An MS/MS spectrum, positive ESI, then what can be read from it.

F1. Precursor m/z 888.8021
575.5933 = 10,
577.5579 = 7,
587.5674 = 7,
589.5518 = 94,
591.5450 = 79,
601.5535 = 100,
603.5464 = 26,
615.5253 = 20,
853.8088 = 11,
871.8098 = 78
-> Best ion formula, uncertain: C56H106NO6+. Elutes at 28.1 min.

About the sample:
Mass spectrometer: LTQ Velos ETD
Run type: pooled QC
Method: LC-MS/MS lipidomics positive mode
Dataset: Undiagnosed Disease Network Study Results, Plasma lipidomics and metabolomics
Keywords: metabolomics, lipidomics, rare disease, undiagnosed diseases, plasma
